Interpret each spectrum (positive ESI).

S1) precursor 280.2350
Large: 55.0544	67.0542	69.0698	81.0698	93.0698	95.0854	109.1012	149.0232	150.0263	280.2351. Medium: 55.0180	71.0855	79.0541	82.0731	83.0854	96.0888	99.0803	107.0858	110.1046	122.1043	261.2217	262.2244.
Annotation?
Ion formula C18H31O2+; adduct and structure open. Class: Fatty Acyls. The selected precursor is its M+1 isotope peak. RT = 7.7 min

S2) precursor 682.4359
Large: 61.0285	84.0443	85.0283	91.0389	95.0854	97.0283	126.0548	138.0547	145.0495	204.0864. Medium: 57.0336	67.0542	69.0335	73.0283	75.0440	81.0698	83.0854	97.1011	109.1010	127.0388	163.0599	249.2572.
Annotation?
Ion formula probably C33H64NO13+. RT = 7.8 min.
Peak formulas, by exact mass: 57.0336: C3H5O+ | 61.0285: C2H5O2+ | 67.0542: C5H7+ | 69.0335: C4H5O+ | 73.0283: C3H5O2+ | 75.0440: C3H7O2+ | 81.0698: C6H9+ | 83.0854: C6H11+ | 84.0443: C4H6NO+ | 85.0283: C4H5O2+ | 91.0389: C3H7O3+ | 95.0854: C7H11+ | 97.0283: C5H5O2+ | 97.1011: C7H13+ | 109.1010: C8H13+ | 126.0548: C6H8NO2+ | 127.0388: C6H7O3+ | 138.0547: C7H8NO2+ | 145.0495: C6H9O4+ | 163.0599: C6H11O5+ | 204.0864: C8H14NO5+ | 249.2572: C18H33+

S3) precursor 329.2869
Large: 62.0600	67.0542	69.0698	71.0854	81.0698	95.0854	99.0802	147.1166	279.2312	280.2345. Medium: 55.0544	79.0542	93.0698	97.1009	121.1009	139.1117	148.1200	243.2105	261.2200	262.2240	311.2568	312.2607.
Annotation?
Ion formula C19H38NO3+; adduct and structure open. The selected precursor is its M+1 isotope peak. RT = 8.4 min

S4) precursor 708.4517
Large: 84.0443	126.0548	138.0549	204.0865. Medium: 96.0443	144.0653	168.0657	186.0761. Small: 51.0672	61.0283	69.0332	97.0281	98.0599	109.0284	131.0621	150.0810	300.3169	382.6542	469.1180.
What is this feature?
Small ions: 168.0657 C8H10NO3+, 144.0653 C6H10NO3+, 138.0549 C7H8NO2+, 126.0548 C6H8NO2+, 98.0599 C5H8NO+, 96.0443 C5H6NO+, 84.0443 C4H6NO+, 61.0283 C2H5O2+. RT = 8.4 min

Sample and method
Organism or sample type: Mus musculus
Mass spectrometer: Q Exactive
Study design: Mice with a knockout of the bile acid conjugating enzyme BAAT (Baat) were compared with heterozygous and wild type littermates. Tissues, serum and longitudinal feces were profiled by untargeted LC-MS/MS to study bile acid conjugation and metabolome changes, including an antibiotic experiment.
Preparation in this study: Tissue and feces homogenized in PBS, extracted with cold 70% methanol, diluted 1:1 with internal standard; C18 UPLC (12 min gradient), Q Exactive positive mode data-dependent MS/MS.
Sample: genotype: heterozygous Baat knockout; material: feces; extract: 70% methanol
Dataset: BAAT knockout mouse metabolome
